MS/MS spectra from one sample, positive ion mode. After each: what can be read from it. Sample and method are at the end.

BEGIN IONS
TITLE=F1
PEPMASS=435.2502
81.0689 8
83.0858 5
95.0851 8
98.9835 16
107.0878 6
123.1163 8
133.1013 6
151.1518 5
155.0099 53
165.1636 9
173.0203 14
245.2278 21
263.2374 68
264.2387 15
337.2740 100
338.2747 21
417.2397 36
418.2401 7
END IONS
Ion formula C21H40O7P+; adduct and structure open. A better scan would help confirm this. It comes off at 7.7 min.

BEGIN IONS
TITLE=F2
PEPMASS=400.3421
83.0812 2
85.0277 38 C4H5O2+
85.1009 1
101.0951 4 C6H13O+
199.0728 9
240.2417 2
299.1618 14
341.2705 5
398.3061 2
400.3419 100 precursor
END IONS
Ion formula C23H46NO4+; adduct and structure open. Class: Fatty Acyls. A better scan would help confirm this. (p = 0.98). It comes off at 7.7 min.

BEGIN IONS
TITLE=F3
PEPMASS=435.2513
81.0684 8
95.0848 11 C7H11+
98.9845 23 H4O4P+
109.1008 7 C8H13+
119.0845 6 C9H11+
121.1000 6 C9H13+
137.1310 6 C10H17+
149.1340 6
155.0101 63 C3H8O5P+
161.1313 9 C12H17+
173.0234 9
245.2279 29
263.2367 82 C18H31O+
264.2377 22
337.2735 100 C21H37O3+ (loss of H3PO4)
338.2759 21
417.2442 29
418.2456 8
END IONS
A weak lead: LPA 18:2, C21H39O7P, [M+H]+. (p = 0.54). It comes off at 7.7 min.

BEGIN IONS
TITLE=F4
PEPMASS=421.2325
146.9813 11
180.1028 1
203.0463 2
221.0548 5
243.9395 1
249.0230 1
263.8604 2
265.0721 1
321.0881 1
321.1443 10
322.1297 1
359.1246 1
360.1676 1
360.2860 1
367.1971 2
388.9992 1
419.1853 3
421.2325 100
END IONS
Tentatively Tri(butoxyethyl)phosphate, CCCCOCCOP(=O)(OCCOCCCC)OCCOCCCC (C18H39O7P, [M+Na]+). It comes off at 7.7 min.

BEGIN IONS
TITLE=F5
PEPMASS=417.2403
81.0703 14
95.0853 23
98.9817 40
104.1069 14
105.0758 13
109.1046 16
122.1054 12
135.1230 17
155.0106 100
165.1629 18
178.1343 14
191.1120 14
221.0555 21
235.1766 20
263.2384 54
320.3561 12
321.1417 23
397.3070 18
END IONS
Best ion formula, uncertain: C21H38O6P+. A better scan would help confirm this. It comes off at 7.7 min.

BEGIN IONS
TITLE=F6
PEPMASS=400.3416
85.0278 41 C4H5O2+
101.0946 4
119.0815 1
144.0978 2
198.9117 1
199.0714 6
239.2338 3
299.1615 14
300.1653 4
341.2668 5 C20H37O4+ (loss of C3H9N)
342.2728 2
400.3419 100 precursor
END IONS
Ion formula C23H46NO4+; adduct and structure open. A better scan would help confirm this. (p = 0.98). It comes off at 7.7 min.

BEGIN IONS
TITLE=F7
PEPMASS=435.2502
81.0698 16 C6H9+
98.9856 13
107.0848 15 C8H11+
109.1015 13 C8H13+
119.0823 10
137.0939 10
151.1485 10
155.0103 67 C3H8O5P+
163.1465 15 C12H19+
165.1632 16 C12H21+
173.0197 35 C3H10O6P+
245.2261 41 C18H29+
263.2369 100 C18H31O+
264.2417 38
319.2232 11
337.2728 94 C21H37O3+ (loss of H3PO4)
338.2791 14
417.2463 47
END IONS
A weak lead: LPA 18:2, C21H39O7P, [M+H]+. (p = 0.53). It comes off at 7.7 min.

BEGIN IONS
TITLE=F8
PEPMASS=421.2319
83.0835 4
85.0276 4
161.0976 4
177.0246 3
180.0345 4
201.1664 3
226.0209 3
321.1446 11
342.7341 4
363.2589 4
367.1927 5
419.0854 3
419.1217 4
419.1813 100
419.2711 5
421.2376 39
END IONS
Best ion formula, uncertain: C18H39NaO7P+. Much of the strong signal is not assigned to this ion. It comes off at 7.7 min.

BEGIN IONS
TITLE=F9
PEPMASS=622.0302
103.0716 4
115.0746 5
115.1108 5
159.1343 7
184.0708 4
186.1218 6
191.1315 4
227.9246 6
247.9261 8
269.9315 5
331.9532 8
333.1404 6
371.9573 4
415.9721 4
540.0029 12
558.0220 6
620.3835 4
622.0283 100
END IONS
Not annotated. It comes off at 7.7 min.

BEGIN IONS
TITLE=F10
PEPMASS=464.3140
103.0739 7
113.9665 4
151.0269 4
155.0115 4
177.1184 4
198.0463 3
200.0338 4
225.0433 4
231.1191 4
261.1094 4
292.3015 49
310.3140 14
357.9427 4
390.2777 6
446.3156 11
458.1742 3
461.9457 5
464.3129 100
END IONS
Ion formula C23H47NO6P+; adduct and structure open. It comes off at 7.8 min.

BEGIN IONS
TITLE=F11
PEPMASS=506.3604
86.0952 11 C5H12N+
104.1061 60 C5H14NO+
105.1089 3
124.9995 26 C2H6O4P+
125.9995 2
166.0628 9 C5H13NO3P+
181.0258 9 C5H10O5P+
184.0735 60 C5H15NO4P+
185.0790 4
240.1002 6
506.3606 100 precursor
END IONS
A weak lead: LPC O-18:2, C26H52NO6P, [M+H]+. (p = 0.50). It comes off at 7.8 min.

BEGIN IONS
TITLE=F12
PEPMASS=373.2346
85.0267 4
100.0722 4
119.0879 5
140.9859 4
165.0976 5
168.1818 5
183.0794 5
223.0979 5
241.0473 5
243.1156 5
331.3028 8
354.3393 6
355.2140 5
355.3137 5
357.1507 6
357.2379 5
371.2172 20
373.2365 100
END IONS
Not annotated. It comes off at 7.8 min.

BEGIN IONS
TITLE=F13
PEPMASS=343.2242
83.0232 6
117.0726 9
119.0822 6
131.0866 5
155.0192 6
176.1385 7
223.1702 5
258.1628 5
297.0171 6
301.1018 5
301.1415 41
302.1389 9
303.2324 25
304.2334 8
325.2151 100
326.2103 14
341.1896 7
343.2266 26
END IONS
Best ion formula, uncertain: C20H32NaO3+. It comes off at 7.8 min.

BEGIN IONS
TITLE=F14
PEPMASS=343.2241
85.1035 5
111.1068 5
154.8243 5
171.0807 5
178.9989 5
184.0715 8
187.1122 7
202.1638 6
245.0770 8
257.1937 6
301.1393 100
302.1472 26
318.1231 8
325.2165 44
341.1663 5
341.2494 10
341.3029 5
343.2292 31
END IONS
Best ion formula, uncertain: C20H32NaO3+. A better scan would help confirm this. Much of the strong signal is not assigned to this ion. It comes off at 7.9 min.

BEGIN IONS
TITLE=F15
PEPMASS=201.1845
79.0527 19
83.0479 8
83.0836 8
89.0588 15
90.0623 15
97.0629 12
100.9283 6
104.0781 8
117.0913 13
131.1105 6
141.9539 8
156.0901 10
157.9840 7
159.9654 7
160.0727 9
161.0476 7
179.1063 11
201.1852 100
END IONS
Best ion formula, uncertain: C12H25O2+. It comes off at 7.9 min.

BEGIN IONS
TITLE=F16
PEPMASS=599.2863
191.1279 3
209.1080 3
211.1214 4
226.1066 3
239.1181 5
241.1321 5 C15H17N2O+
254.1367 4 C13H20NO4+
271.1408 3
285.1607 6
295.1971 4
298.1296 4
299.1389 7 C17H19N2O3+
313.1550 100 C21H19N3+•
314.1577 17
315.1601 4
341.3077 16
END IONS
[M+H]+ of C34H38N4O6; a weak lead is C=CC1=C(C)C(=Cc2[nH]c(Cc3[nH]c(C=C4NC(=O)C(C=C)=C4C)c(C)c3CCC(=O)OC)c(CCC(=O)O)c2C)NC1=O or something close to it. Class: Tetrapyrroles and derivatives. (p = 0.51). It comes off at 7.9 min.
Structure candidates for C34H38N4O6 [M+H]+, most likely first: C=CC1=C(C)C(=Cc2[nH]c(Cc3[nH]c(C=C4NC(=O)C(C)=C4C=C)c(C)c3CCC(=O)O)c(CCC(=O)OC)c2C)NC1=O (0.15); C=CC1=C(C)C(=O)NC1=Cc1[nH]c(C(C)c2[nH]c(C=C3NC(=O)C(C)=C3C=C)c(C)c2CCC(=O)O)c(CCC(=O)O)c1C (0.09); C=CC1=C(C)C(=Cc2[nH]c(Cc3[nH]c(C=C4NC(=O)C(C)=C4C=C)c(C)c3CCC(=O)OC)c(CCC(=O)O)c2C)NC1=O (0.07); C=CC1=C(C)C(=O)NC1=Cc1[nH]c(Cc2[nH]c(C=C3NC(=O)C(C)=C3C=C)c(C)c2CCC(=O)OC)c(CCC(=O)O)c1C (0.06); C=CC1=C(C)C(=Cc2[nH]c(Cc3[nH]c(C=C4NC(=O)C(C=C)=C4C)c(C)c3CCC(=O)OC)c(CCC(=O)O)c2C)NC1=O (0.04); not listed (0.59)

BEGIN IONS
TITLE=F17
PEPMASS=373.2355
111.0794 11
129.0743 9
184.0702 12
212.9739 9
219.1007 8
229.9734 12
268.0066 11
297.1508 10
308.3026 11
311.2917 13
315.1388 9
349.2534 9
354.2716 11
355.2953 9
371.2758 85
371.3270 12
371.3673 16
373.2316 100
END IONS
Best ion formula, uncertain: C21H34NaO4+. A better scan would help confirm this. Much of the strong signal is not assigned to this ion. It comes off at 7.9 min.

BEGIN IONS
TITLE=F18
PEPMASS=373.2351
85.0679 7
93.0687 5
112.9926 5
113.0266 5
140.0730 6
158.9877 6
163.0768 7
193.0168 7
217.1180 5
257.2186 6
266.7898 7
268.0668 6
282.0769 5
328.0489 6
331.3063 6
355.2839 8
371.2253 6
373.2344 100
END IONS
Best ion formula, uncertain: C21H34NaO4+. A better scan would help confirm this. It comes off at 8.0 min.

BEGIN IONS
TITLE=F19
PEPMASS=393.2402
81.0725 9
83.0827 7
95.0871 8
98.9813 9
151.0414 12
155.0101 100 C3H8O5P+
156.0146 13
184.0690 17
225.0602 22
229.0280 10
239.2347 24 C16H31O+
302.1593 9
311.1407 10
351.1436 7
354.6622 7
355.1558 8
376.3054 7
381.7617 7
END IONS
Best ion formula, uncertain: C19H38O6P+. (p = 0.66). It comes off at 8.0 min.

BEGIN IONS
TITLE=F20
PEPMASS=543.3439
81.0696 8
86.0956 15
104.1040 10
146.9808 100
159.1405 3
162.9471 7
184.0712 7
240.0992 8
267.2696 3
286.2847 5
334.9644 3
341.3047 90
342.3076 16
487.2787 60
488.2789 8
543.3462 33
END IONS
Mass differences fit C4H8 to 487.2787. Low-mass fragments fit 86.0956 C5H12N+, 81.0696 C6H9+. It comes off at 8.0 min.

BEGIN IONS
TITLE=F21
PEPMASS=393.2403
83.0857 6 C6H11+
97.1042 5
98.9835 4 H4O4P+
109.0993 4
124.1168 4
137.1323 8 C10H17+
155.0096 100 C3H8O5P+
156.0155 8
239.2367 20 C16H31O+
240.2381 5
284.1663 4
294.2078 4
393.2418 18 precursor
END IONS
Best ion formula, uncertain: C19H38O6P+. (p = 0.86). It comes off at 8.0 min.
Structure candidates for C19H37O6P [M+H]+, most likely first: CPA(16:0/0:0), CCCCCCCCCCCCCCCC(=O)OCC1COP(=O)(O)O1 (0.44); not listed (0.56)

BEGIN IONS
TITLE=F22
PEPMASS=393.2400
81.0697 6 C6H9+
95.0852 7 C7H11+
98.9834 9 H4O4P+
109.1026 6
137.1339 13
155.0096 100 C3H8O5P+
156.0172 9
167.0861 6
173.0156 6
184.0709 7
239.2377 29
240.2418 13
253.0213 5
324.2344 5
375.3174 6
377.2733 5
391.3094 5
393.2370 31 precursor
END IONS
Best ion formula, uncertain: C19H38O6P+. (p = 0.61). It comes off at 8.1 min.
Structure candidates for C19H37O6P [M+H]+, most likely first: CPA(16:0/0:0), CCCCCCCCCCCCCCCC(=O)OCC1COP(=O)(O)O1 (0.30); not listed (0.70)

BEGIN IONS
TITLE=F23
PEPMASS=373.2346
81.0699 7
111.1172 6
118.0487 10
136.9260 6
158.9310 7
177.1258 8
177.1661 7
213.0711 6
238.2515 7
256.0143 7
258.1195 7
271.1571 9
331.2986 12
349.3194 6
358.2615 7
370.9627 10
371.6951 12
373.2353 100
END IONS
Best ion formula, uncertain: C21H34NaO4+. A better scan would help confirm this. It comes off at 8.1 min.

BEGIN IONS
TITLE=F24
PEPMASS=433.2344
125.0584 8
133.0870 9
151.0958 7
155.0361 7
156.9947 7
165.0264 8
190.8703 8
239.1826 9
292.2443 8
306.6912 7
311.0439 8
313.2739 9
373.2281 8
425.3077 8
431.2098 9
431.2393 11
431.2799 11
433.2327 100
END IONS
Best ion formula, uncertain: C19H39NaO7P+. A better scan would help confirm this. It comes off at 8.1 min.

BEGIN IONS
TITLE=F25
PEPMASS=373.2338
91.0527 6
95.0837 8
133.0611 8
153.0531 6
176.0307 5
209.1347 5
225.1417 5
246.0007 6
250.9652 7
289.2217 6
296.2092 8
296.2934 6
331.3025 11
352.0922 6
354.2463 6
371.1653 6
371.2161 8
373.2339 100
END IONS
Best ion formula, uncertain: C21H34NaO4+. It comes off at 8.1 min.

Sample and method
Organism or sample type: Homo sapiens
Acquired on: maXis 4G
Study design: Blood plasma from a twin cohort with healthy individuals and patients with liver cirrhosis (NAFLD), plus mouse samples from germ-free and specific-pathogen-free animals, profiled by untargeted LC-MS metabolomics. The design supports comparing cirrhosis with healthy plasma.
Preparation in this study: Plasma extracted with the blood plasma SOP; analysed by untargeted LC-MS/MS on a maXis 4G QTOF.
Clinical group: liver cirrhosis
Material: blood plasma
Data set: Nobel twin study blood plasma
